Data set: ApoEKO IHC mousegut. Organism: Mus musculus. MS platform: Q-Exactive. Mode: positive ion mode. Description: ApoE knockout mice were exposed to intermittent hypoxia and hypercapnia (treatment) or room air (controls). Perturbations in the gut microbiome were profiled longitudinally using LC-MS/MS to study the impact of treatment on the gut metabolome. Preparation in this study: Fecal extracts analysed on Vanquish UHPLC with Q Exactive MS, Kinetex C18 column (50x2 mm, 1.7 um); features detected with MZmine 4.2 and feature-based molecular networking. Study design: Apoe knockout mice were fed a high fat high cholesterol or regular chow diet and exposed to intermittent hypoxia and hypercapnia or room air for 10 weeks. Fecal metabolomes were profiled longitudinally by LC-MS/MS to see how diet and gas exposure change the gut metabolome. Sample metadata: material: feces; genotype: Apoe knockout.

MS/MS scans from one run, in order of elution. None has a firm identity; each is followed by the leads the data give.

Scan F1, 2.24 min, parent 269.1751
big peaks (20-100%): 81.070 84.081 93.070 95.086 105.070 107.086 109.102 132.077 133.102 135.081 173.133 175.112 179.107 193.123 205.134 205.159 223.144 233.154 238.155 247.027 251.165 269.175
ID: Precursor loses H2O to 251.165, 2 H2O to 233.154, CH2O2 + H2O to 205.159. Fragments with one fitting formula: 109.102 C8H13+, 95.086 C7H11+, 84.081 C5H10N+. Often a marker: 84.081 (lysine or pipecolate immonium); isomers are possible. No formula scored well. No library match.

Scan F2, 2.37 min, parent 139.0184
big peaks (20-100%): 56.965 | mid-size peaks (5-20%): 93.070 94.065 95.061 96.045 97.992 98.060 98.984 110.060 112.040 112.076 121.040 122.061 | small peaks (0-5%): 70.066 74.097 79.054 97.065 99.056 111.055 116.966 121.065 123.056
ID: Likely inorganic or metal-containing ion. A better scan would help confirm this. (p = 0.75)

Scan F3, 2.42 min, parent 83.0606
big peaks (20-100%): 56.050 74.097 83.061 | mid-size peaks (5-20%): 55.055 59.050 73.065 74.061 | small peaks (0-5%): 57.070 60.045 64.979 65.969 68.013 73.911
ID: Precursor loses HCN to 56.050. Tentatively Fomepizole, Cc1cn[nH]c1 (C4H6N2, [M+H]+). Class: Azoles. (p = 0.62).
Candidates for C4H6N2 [M+H]+, with the chance of each: Fomepizole, Cc1cn[nH]c1: 0.62; 4-methylimidazole, Cc1cnc[nH]1: 0.06; not listed: 0.32

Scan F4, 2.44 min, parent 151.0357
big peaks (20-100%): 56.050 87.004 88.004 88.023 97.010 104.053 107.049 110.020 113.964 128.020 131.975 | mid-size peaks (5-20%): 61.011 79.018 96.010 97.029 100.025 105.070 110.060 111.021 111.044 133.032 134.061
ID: Fragments with one fitting formula: 111.044 C6H7O2+, 97.029 C5H5O2+. No formula scored well. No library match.

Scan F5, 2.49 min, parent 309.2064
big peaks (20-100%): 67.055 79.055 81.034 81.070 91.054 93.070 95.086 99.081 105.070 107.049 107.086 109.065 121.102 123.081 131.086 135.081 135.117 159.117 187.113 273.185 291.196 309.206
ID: Precursor loses H2O to 291.196, 2 H2O to 273.185. Fragments with one fitting formula: 123.081 C8H11O+, 109.065 C7H9O+, 81.070 C6H9+. No formula scored well. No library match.

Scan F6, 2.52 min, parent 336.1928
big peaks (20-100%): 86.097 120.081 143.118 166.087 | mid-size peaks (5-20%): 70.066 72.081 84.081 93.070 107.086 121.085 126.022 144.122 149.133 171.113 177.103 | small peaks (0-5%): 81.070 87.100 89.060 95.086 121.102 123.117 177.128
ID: Tentatively Gly-Leu-Phe, CC(C)CC(NC(=O)CN)C(=O)NC(Cc1ccccc1)C(=O)O or a related isomer (C17H25N3O4, [M+H]+). (p = 0.51).
Candidates for C17H25N3O4 [M+H]+, with the chance of each: Gly-Leu-Phe, CC(C)CC(NC(=O)CN)C(=O)NC(Cc1ccccc1)C(=O)O: 0.29; Gly-Phe-Leu, CC(C)CC(NC(=O)C(Cc1ccccc1)NC(=O)CN)C(=O)O: 0.05; Gly-Phe-Ile, CCC(C)C(NC(=O)C(Cc1ccccc1)NC(=O)CN)C(=O)O: 0.05; Gly-Ile-Phe, CCC(C)C(NC(=O)CN)C(=O)NC(Cc1ccccc1)C(=O)O: 0.05; not listed: 0.56

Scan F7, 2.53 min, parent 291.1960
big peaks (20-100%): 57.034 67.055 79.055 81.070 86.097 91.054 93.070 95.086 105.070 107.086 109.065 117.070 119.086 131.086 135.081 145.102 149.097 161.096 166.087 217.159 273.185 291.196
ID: Precursor loses H2O to 273.185. Fragments with one fitting formula: 135.081 C9H11O+, 109.065 C7H9O+, 86.097 C5H12N+. Often a marker: 86.097 (leucine or isoleucine immonium); isomers are possible. No formula scored well. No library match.

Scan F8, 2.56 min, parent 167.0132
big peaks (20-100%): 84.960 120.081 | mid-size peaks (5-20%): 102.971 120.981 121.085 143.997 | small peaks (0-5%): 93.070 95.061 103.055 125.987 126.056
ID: Reads as calcium adduct ion (CaC5H7N2O2+). A better scan would help confirm this. (p = 0.83)

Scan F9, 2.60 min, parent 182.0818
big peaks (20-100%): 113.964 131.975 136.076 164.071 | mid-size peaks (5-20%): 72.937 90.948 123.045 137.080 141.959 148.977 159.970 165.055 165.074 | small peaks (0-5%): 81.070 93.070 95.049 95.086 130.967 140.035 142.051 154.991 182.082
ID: Precursor loses H2O to 164.071, CH2O2 to 136.076. C9H12NO3+; most likely C9H11NO3 as [M+H]+. No structure assigned. (p = 0.89)

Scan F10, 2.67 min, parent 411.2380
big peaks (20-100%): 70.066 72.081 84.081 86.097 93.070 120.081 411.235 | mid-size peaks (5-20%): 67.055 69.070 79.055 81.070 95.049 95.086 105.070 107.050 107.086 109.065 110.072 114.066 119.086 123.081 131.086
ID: Fragments with one fitting formula: 86.097 C5H12N+, 72.081 C4H10N+, 70.066 C4H8N+. Often a marker: 86.097 (leucine or isoleucine immonium), 70.066 (proline immonium); isomers are possible. No formula scored well. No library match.

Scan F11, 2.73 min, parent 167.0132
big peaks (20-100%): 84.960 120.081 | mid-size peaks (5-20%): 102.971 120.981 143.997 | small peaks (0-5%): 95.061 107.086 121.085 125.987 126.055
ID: Reads as calcium adduct ion (CaC5H7N2O2+). (p = 0.86)

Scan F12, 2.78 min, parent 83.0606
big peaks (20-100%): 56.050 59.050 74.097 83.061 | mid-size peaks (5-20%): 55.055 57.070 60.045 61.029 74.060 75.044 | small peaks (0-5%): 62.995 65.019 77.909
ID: Precursor loses HCN to 56.050. Tentatively Fomepizole, Cc1cn[nH]c1 (C4H6N2, [M+H]+). Class: Azoles. (p = 0.62).
Candidates for C4H6N2 [M+H]+, with the chance of each: Fomepizole, Cc1cn[nH]c1: 0.62; 4-methylimidazole, Cc1cnc[nH]1: 0.06; not listed: 0.32

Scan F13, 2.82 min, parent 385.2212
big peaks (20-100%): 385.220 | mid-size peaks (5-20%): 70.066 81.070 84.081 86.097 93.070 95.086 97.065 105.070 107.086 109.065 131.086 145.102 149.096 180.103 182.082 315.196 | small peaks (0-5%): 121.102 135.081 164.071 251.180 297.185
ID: Fragments with one fitting formula: 86.097 C5H12N+, 84.081 C5H10N+, 70.066 C4H8N+. Often a marker: 86.097 (leucine or isoleucine immonium), 84.081 (lysine or pipecolate immonium), 70.066 (proline immonium); isomers are possible. Formula candidates: C19H30N4NaO3+, score 0.15. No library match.

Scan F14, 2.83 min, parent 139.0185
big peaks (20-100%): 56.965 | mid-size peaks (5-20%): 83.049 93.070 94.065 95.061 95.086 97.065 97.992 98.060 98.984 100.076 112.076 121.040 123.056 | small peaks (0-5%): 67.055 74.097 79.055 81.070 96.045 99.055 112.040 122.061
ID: No formula scored well. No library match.

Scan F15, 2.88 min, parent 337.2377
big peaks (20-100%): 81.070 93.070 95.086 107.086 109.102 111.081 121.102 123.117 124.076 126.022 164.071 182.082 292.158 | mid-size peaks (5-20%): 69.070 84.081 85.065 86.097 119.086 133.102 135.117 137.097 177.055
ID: Fragments with one fitting formula: 124.076 C7H10NO+, 111.081 C7H11O+, 81.070 C6H9+. No formula scored well. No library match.
